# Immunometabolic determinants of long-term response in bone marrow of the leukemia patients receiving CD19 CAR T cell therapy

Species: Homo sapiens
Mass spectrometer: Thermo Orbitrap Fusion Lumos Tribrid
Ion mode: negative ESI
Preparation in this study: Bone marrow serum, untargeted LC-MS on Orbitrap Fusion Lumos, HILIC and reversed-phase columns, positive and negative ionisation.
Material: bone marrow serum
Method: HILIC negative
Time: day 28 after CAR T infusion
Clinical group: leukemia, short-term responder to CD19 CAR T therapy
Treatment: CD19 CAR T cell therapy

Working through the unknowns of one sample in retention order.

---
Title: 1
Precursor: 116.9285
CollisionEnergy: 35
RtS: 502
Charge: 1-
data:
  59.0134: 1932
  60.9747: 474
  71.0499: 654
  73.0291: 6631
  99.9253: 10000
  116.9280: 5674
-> Reads as inorganic or metal-containing ion. A better scan would help confirm this.

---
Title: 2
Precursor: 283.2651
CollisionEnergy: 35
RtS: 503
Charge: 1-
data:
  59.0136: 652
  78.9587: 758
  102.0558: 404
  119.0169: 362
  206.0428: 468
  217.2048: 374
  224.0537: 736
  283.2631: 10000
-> Ion formula C18H35O2-; adduct and structure open. A better scan would help confirm this.

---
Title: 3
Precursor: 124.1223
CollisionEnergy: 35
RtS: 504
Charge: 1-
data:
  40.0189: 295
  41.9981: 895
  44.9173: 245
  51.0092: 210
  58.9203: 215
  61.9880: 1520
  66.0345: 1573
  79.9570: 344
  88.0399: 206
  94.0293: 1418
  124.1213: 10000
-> Not annotated.

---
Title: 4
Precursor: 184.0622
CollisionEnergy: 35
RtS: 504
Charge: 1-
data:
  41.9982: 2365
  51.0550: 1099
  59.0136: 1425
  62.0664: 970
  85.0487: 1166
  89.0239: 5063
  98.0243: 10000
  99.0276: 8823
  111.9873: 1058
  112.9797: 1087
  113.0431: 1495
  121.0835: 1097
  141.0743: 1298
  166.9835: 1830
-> Ion formula C8H10NO4-; adduct and structure open. A better scan would help confirm this. Much of the strong signal is not assigned to this ion.

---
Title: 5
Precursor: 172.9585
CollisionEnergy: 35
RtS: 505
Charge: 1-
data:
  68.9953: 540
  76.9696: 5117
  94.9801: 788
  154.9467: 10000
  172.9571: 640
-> Reads as inorganic or metal-containing ion.

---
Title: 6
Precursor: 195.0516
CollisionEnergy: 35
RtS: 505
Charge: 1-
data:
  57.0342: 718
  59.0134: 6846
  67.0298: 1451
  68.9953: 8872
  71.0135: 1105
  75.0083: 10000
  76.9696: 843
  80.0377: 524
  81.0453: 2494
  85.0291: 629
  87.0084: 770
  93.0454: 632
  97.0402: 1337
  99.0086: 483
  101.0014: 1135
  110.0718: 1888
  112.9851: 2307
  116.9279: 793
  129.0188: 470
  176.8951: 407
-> [M-H]- of C6H12O7; a weak lead is Gluconic acid, O=C(O)C(O)C(O)C(O)C(O)CO or something close to it. Much of the strong signal is not assigned to this ion. The spectrum may be mixed.

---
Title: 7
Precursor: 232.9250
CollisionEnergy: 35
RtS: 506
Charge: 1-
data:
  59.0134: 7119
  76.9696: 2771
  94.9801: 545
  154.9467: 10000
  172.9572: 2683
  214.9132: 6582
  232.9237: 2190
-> Reads as inorganic or metal-containing ion.

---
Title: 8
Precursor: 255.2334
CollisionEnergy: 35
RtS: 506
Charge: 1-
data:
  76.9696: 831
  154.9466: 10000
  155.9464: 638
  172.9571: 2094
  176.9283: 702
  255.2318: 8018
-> Ion formula C16H31O2-; adduct and structure open. Much of the strong signal is not assigned to this ion.
